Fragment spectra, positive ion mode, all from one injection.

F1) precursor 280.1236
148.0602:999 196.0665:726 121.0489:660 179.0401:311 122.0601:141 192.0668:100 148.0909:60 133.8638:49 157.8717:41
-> Ion formula C12H18N5OS+; adduct and structure open. This scan alone may not settle the call. Much of the strong signal is not assigned to this ion. Elutes at 2.4 min.

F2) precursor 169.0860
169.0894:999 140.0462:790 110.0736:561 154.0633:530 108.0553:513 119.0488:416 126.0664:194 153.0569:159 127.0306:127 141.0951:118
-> Formula candidates: C9H13O3+, score 0.62. Top candidate: [M+H]+ of C9H12O3. Elutes at 2.5 min.

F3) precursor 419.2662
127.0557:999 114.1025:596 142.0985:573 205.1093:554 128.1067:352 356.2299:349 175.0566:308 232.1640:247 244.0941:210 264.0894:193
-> Ion formula probably C22H35N4O4+. This scan alone may not settle the call. Elutes at 2.7 min.
Peaks: 114.1025 C5H12N3+; 128.1067 C7H14NO+; 232.1640 C10H22N3O3+ loss of C12H13NO; 244.0941 C12H12N4O2+•; 356.2299 C21H30N3O2+ loss of CH5NO2

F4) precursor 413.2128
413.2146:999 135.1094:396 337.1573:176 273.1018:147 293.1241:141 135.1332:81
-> Ion formula C15H30N6NaO6+; adduct and structure open. Another ion of the same compound would help confirm this. Elutes at 2.8 min.

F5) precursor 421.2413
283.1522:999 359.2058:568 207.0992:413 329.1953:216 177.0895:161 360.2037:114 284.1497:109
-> [M+H]+ of C16H32N6O7, probably COCOCN(COC)c1nc(N(COC)COC)nc(N(COC)COC)n1. Class: Organonitrogen compounds. Elutes at 2.9 min.
Ranked candidates for C16H32N6O7 [M+H]+: COCOCN(COC)c1nc(N(COC)COC)nc(N(COC)COC)n1, p=0.74; other, p=0.26
Peaks: 207.0992 C8H11N6O+; 329.1953 C15H27N3O5+•; 359.2058 C14H27N6O5+ (piece *CN(COC)c1nc(N(COC)COC)nc(N(COC)COC)n1)

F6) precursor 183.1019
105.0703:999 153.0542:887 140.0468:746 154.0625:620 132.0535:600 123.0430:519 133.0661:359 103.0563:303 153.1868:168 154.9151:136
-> C10H15O3+; most likely C10H14O3 as [M+H]+. No structure assigned. Elutes at 3.0 min.
Peaks: 105.0703 C8H9+ loss of C2H6O3; 123.0430 C7H7O2+ loss of C3H8O; 140.0468 C7H8O3+•; 153.0542 C8H9O3+ loss of C2H6; 154.0625 C8H10O3+•

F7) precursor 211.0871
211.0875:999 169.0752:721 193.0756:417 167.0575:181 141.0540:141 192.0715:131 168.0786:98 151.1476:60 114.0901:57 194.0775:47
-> [M+H]+ of C13H10N2O; a weak lead is 1-acetyl beta carboline, CC(=O)c1nccc2c1[nH]c1ccccc12 or something close to it. This scan alone may not settle the call. Elutes at 3.2 min.
Ranked candidates for C13H10N2O [M+H]+: 1-acetyl beta carboline, CC(=O)c1nccc2c1[nH]c1ccccc12, p=0.43; 1-(1H-perimidin-2-yl)ethanone, CC(=O)C1=Nc2cccc3cccc(c23)N1, p=0.05; 1-(9H-pyrido[3,4-b]indol-4-yl)ethanone, CC(=O)c1cncc2[nH]c3ccccc3c12, p=0.03; other, p=0.49
Peaks: 169.0752 C11H9N2+ loss of C2H2O; 193.0756 C13H9N2+ loss of H2O; 211.0875 precursor

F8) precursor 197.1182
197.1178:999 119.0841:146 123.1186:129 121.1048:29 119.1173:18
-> C11H17O3+; most likely C11H16O3 as [M+H]+. No structure assigned. Elutes at 3.5 min.

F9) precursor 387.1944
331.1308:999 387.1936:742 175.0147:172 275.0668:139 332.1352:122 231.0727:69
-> Neutral losses: C4H8 to 331.1308. Formula candidates: C19H32O6P+, score 0.24; C24H28NaO3+, score 0.09. Elutes at 3.6 min.

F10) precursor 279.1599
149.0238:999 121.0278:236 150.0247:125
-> [M+H]+ of C16H22O4; a weak lead is Dibutyl phthalate, CCCCOC(=O)c1ccccc1C(=O)OCCCC or something close to it. Class: Benzene and substituted derivatives. Elutes at 4.5 min.
Ranked candidates for C16H22O4 [M+H]+: Dibutyl phthalate, CCCCOC(=O)c1ccccc1C(=O)OCCCC, p=0.52; Diisobutyl phthalate, CC(C)COC(=O)c1ccccc1C(=O)OCC(C)C, p=0.15; MEHP, CCCCC(CC)COC(=O)c1ccccc1C(=O)O, p=0.03; other, p=0.30
Peaks: 121.0278 C7H5O2+ loss of C9H18O2; 149.0238 C8H5O3+ loss of C8H18O

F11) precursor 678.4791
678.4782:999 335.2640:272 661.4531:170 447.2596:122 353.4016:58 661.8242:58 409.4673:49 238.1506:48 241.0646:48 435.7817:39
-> Ion formula probably C35H68NO11+. This scan alone may not settle the call. Elutes at 4.7 min.
Peaks: 447.2596 C22H39O9+; 661.4531 C35H65O11+ loss of NH3; 678.4782 precursor

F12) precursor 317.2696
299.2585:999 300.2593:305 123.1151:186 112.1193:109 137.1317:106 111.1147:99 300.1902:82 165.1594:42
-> Probably MG 15:0, C18H36O4, as [M+H]+. Elutes at 4.9 min.
Peaks: 137.1317 C10H17+ loss of C8H20O4; 299.2585 C18H35O3+ loss of H2O

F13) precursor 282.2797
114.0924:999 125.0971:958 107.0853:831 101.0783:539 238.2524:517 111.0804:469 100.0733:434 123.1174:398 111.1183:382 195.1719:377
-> Ion formula C18H36NO+; adduct and structure open. Elutes at 5.2 min.

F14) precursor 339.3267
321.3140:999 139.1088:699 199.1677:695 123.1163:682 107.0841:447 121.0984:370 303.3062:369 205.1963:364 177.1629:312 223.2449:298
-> C22H43O2+; most likely C22H42O2 as [M+H]+. No structure assigned. Elutes at 5.5 min.
Peaks: 107.0841 C8H11+; 123.1163 C9H15+; 177.1629 C13H21+ loss of C9H22O2; 199.1677 C12H23O2+ loss of C10H20; 303.3062 C22H39+ loss of 2 H2O; 321.3140 C22H41O+ loss of H2O

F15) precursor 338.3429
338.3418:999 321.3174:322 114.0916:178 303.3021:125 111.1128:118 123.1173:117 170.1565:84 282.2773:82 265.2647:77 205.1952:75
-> C22H44NO+; most likely C22H43NO as [M+H]+. No structure assigned. Elutes at 6.1 min.

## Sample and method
Sample origin: Salinispora goodfellowii
MS platform: 6520 Quadrupole Time-of-Flight LC/MS
Setting: isolation site: Madeira Islands
Extract: ethyl acetate
Medium: A1 medium
Strain: CNY_666
Time: day 7
Dataset: Salinispora chemotyping project
